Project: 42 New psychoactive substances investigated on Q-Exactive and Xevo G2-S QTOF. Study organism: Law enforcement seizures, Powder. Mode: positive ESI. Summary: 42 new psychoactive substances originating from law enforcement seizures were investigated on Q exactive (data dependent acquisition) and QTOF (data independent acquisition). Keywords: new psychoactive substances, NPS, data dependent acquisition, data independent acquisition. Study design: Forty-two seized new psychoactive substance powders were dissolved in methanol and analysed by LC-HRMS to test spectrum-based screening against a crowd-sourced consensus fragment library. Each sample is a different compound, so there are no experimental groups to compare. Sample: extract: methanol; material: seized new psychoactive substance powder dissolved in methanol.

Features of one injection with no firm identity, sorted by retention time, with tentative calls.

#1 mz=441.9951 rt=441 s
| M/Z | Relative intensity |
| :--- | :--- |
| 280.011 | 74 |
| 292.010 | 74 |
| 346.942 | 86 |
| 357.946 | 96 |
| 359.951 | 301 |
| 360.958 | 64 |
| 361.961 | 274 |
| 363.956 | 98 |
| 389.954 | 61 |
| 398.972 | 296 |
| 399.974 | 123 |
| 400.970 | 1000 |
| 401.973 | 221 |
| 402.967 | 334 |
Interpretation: Likely inorganic or metal-containing ion.

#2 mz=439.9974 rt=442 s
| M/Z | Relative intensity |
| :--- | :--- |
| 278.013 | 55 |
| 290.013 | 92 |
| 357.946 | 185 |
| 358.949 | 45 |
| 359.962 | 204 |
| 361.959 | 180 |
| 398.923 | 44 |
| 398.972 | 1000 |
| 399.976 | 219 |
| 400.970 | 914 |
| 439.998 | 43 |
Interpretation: Likely inorganic or metal-containing ion.

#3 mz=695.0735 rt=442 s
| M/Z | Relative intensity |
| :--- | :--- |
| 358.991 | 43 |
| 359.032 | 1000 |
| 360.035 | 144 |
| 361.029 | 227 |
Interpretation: Ranked ion formulas (unconfirmed): C28H23O21+ (score 0.42, explains 100%). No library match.

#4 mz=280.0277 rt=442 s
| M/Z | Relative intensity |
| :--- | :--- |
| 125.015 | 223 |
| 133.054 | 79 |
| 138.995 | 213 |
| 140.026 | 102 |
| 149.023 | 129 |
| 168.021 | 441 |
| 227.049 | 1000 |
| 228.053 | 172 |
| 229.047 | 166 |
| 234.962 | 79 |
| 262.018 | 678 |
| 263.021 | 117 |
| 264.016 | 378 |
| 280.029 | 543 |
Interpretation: Probably not a sample metabolite as such: calcium adduct ion, CaC11H13N2O2Cl+.

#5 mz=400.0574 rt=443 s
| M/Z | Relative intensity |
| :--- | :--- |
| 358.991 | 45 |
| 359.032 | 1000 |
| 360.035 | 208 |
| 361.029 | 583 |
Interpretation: Ranked ion formulas (unconfirmed): C12H18NO12S+ (score 0.08, explains 76%). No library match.

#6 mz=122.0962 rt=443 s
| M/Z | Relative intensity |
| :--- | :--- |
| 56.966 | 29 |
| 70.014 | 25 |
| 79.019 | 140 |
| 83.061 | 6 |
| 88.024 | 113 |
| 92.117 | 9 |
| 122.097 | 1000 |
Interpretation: The ion is C8H12N+. This scan alone may not settle the call.

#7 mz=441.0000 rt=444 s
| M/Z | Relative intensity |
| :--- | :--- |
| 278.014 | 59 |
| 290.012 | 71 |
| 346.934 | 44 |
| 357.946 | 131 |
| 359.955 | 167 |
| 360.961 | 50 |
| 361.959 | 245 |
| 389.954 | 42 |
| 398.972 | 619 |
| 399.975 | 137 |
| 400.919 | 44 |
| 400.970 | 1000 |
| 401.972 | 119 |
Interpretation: Likely inorganic or metal-containing ion.

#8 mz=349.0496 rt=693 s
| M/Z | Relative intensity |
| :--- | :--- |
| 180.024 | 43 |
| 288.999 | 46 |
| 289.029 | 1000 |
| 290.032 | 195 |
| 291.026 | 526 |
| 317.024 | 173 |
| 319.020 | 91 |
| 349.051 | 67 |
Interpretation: Losses from the precursor: CH4O to 317.024, C2H4O2 to 289.029. Formula: undetermined. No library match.

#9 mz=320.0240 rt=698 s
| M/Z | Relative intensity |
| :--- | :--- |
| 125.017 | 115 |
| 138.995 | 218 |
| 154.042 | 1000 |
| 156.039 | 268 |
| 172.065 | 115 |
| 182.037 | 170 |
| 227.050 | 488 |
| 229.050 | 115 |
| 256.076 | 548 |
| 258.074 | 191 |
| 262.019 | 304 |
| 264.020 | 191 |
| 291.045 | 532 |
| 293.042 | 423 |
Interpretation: Likely formula C16H11Cl2NO2 ([M+H]+, ion C16H12Cl2NO2+).

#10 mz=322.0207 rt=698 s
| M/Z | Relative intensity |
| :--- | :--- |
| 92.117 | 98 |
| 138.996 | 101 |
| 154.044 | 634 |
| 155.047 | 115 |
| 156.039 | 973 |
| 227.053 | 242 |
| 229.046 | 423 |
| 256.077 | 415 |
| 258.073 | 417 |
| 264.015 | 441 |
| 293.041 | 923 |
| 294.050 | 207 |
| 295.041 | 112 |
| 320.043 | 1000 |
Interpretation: Ion formula probably C16H12Cl2NO2+. The selected precursor is its M+2 isotope peak.

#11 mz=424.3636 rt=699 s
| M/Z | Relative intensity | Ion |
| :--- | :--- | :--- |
| 83.087 | 42 | C6H11+ |
| 87.045 | 56 | C4H7O2+ |
| 89.060 | 908 |  |
| 107.072 | 46 | C4H11O3+ |
| 119.920 | 41 |  |
| 133.086 | 439 |  |
| 151.098 | 50 | C6H15O4+ |
| 154.171 | 42 |  |
| 177.114 | 51 |  |
| 195.123 | 1000 | C8H19O5+ |
| 196.128 | 42 |  |
| 239.152 | 89 | C10H23O6+ |
| 291.300 | 42 |  |
| 302.220 | 41 |  |
Interpretation: [M+NH4]+ of C22H46O6; a weak lead is Laureth-5, CCCCCCCCCCCCOCCOCCOCCOCCOCCO or something close to it. Class: Organooxygen compounds.
Possible structures for C22H46O6 [M+NH4]+ (probability): Laureth-5, CCCCCCCCCCCCOCCOCCOCCOCCOCCO (0.37) | CCCCCCCCCCC(C)OCCOCCOCCOCCOCCO (0.16) | other (0.47)

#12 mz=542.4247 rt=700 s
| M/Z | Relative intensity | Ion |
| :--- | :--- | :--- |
| 69.071 | 99 | C5H9+ |
| 71.087 | 76 | C5H11+ |
| 83.087 | 72 | C6H11+ |
| 89.060 | 1000 | C4H9O2+ |
| 133.086 | 547 | C6H13O3+ |
| 177.114 | 81 | C8H17O4+ |
| 197.192 | 42 | C13H25O+ |
| 327.201 | 442 | C14H31O8+ |
| 328.209 | 72 |  |
Interpretation: Likely formula C27H56O9 ([M+NH4]+, ion C27H60NO9+).
Possible structures for C27H56O9 [M+NH4]+ (probability): CCCCCCCCCCCOCCOCCOCCOCCOCCOCCOCCOCCO (0.13) | other (0.87)

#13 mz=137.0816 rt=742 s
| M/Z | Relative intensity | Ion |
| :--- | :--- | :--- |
| 54.035 | 91 | C3H4N+ (loss of C3H5N3) |
| 68.050 | 205 | C4H6N+ (loss of C2H3N3) |
| 69.045 | 495 | C3H5N2+ (loss of C3H4N2) |
| 84.032 | 136 |  |
| 93.045 | 1000 | C5H5N2+ (loss of CH4N2) |
| 94.053 | 864 |  |
| 95.061 | 579 | C5H7N2+ (loss of CH2N2) |
| 96.057 | 229 |  |
| 98.048 | 101 |  |
| 110.072 | 95 | C5H8N3+ (loss of HCN) |
| 120.056 | 83 | C6H6N3+ (loss of NH3) |
| 134.071 | 466 |  |
| 135.079 | 679 |  |
| 137.082 | 542 | C6H9N4+ precursor |
Interpretation: Ion formula probably C6H9N4+. May be an in-source fragment.
